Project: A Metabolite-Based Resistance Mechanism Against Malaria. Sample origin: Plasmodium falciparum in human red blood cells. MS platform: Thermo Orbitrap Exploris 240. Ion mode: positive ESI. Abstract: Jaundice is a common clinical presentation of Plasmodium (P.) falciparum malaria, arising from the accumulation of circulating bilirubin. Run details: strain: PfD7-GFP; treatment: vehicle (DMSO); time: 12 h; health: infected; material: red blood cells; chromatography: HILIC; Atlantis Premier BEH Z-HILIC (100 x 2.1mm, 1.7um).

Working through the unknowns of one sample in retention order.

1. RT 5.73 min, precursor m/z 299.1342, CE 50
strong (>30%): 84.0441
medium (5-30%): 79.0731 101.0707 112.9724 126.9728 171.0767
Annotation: Ion C12H19N4O5+, likely [M+H]+ of C12H18N4O5; structure open. Class: Carboxylic acids and derivatives. Confidence 0.72.
Assigned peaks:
- 171.0767 C7H11N2O3+
- 101.0707 C4H9N2O+
- 84.0441 C4H6NO+
Chance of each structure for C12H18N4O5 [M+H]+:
- 16% CC(=O)NC(CCC(N)=O)C(=O)NC1CCC(=O)NC1=O (in silico)
- 3% CC(=O)NC(CCC(N)=O)C(=O)NC(=O)C1CCC(=O)N1 (in silico)
- 81% something else

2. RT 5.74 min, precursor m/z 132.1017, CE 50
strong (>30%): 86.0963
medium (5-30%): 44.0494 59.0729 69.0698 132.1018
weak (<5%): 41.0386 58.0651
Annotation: [M+H]+ of C6H13NO2; probably Leucine, CC(C)CC(N)C(=O)O or a near isomer. Class: Carboxylic acids and derivatives. Confidence 0.82.
Assigned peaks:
- 132.1018 C6H14NO2+ (precursor)
- 86.0963 C5H12N+ (loss of CH2O2)
- 69.0698 C5H9+ (loss of CH5NO2)
- 44.0494 C2H6N+ (loss of C4H8O2)
Chance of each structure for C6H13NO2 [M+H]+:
- 82% Leucine, CC(C)CC(N)C(=O)O
- 18% something else

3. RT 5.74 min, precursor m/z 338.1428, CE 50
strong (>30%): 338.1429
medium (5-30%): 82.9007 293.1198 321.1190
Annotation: Composition C12H21N5NaO5+; not identified further. A better scan would help confirm this.

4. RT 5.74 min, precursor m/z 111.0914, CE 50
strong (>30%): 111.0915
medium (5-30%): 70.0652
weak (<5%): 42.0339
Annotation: Composition C6H11N2+; not identified further. A better scan would help confirm this. Confidence 0.97.
Assigned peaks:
- 111.0915 C6H11N2+ (precursor)
- 70.0652 C4H8N+ (loss of C2H3N)
- 42.0339 C2H4N+ (loss of C4H7N)

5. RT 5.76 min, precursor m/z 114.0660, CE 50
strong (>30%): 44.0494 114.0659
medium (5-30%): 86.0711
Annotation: Likely Creatinine, CN1CC(=O)NC1=N (C4H7N3O, [M+H]+). Confidence 0.85.
Assigned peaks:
- 114.0659 C4H8N3O+ (precursor)
- 86.0711 C3H8N3+ (loss of CO)
- 44.0494 C2H6N+ (loss of C2H2N2O)
Chance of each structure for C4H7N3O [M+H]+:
- 85% Creatinine, CN1CC(=O)NC1=N
- 15% something else

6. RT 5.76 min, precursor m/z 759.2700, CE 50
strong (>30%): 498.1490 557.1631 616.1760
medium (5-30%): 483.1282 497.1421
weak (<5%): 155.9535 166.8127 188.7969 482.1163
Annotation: Tentative formulas, best first: C35H43N4O15+ 0.13.

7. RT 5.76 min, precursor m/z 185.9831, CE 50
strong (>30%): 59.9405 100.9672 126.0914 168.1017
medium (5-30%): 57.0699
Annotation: Reads as inorganic or metal-containing ion. A better scan would help confirm this. Confidence 0.78. The spectrum may be mixed.

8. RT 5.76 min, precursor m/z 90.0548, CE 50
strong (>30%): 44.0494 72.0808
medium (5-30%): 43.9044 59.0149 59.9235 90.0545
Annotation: Ion C3H8NO2+, likely [M+H]+ of C3H7NO2; structure open. Confidence 0.84.
Assigned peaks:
- 90.0545 C3H8NO2+ (precursor)
- 44.0494 C2H6N+ (loss of CH2O2)
Chance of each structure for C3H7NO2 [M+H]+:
- 34% Sarcosine, CNCC(=O)O
- 3% beta-Alanine, NCCC(=O)O
- 63% something else

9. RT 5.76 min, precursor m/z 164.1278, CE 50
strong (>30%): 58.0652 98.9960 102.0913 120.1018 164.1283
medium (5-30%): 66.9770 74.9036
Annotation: Ion C7H18NO3+, likely [M+H]+ of C7H17NO3; structure open. Confidence 0.89.
Assigned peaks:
- 164.1283 C7H18NO3+ (precursor)
- 120.1018 C5H14NO2+ (loss of C2H4O)
- 102.0913 C5H12NO+ (loss of C2H6O2)
- 58.0652 C3H8N+
Chance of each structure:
- 11% tris(2-hydroxyethyl)-methylazanium, C[N+](CCO)(CCO)CCO as [M]+
- 5% 3-[2-(methoxymethoxy)ethoxy]propan-1-amine, COCOCCOCCCN as [M+H]+
- 4% 1-[2-[2-(methylamino)ethoxy]ethoxy]ethanol, CNCCOCCOC(C)O as [M+H]+
- 80% something else

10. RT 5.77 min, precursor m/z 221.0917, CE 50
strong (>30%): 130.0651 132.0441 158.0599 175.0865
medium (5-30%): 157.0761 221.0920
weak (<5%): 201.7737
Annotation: Tentatively Oxindolylalanine, NC(CC1C(=O)Nc2ccccc21)C(=O)O (C11H12N2O3, [M+H]+). Class: Indoles and derivatives. Confidence 0.64.
Assigned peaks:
- 221.0920 C11H13N2O3+ (precursor)
- 175.0865 C10H11N2O+ (loss of CH2O2)
- 158.0599 C10H8NO+ (loss of CH5NO2)
- 157.0761 C10H9N2+ (loss of CH2O2 + H2O)
- 132.0441 C8H6NO+ (loss of C3H7NO2)
- 130.0651 C9H8N+ (loss of C2H5NO3)
Chance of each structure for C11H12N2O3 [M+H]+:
- 64% Oxindolylalanine, NC(CC1C(=O)Nc2ccccc21)C(=O)O
- 4% O=C(O)C1CC2c3ccccc3NOC2N1
- 4% 2-(3-amino-2-oxo-3,4-dihydro-1H-quinolin-4-yl)acetic acid, NC1C(=O)Nc2ccccc2C1CC(=O)O
- 3% O=C(O)C1CC2(O)c3ccccc3NC2N1
- 25% something else

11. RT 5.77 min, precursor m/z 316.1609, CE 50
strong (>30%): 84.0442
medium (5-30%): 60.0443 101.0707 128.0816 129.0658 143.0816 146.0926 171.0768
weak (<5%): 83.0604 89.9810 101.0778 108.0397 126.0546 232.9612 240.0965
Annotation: [M+H]+ of C12H21N5O5; probably N2-Acetyl-glutaminyl-glutamamide, CC(=O)NC(CCC(N)=O)C(=O)NC(CCC(N)=O)C(N)=O or a near isomer. Class: Carboxylic acids and derivatives. Confidence 0.78.
Assigned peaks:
- 171.0768 C7H11N2O3+
- 146.0926 C5H12N3O2+
- 143.0816 C6H11N2O2+
- 129.0658 C5H9N2O2+
- 128.0816 C5H10N3O+
- 101.0707 C4H9N2O+
- 84.0442 C4H6NO+
- 60.0443 C2H6NO+
Chance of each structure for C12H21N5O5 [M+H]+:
- 78% N2-Acetyl-glutaminyl-glutamamide, CC(=O)NC(CCC(N)=O)C(=O)NC(CCC(N)=O)C(N)=O
- 22% something else

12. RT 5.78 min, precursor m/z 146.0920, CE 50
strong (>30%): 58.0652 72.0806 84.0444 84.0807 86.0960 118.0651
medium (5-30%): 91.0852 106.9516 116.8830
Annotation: Ion C5H12N3O2+, likely [M+H]+ of C5H11N3O2; structure open. The spectrum may be mixed.

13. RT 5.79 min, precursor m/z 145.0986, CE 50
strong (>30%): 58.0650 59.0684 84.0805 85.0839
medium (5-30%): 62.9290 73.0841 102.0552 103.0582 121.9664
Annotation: By mass alone: 102.0552 C4H8NO2+, 84.0805 C5H10N+, 58.0650 C3H8N+. Often a marker: 84.0805 (lysine or pipecolate immonium); isomers are possible. The spectrum may be mixed.

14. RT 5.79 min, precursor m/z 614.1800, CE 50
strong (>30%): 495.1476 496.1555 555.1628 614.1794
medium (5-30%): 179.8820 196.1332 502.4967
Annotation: Not annotated.

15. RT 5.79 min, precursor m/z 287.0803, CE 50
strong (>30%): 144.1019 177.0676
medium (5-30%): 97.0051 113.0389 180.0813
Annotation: Tentative composition C9H21O6P2+. A better scan would help confirm this. Much of the strong signal is not assigned to this ion. The spectrum may be mixed.
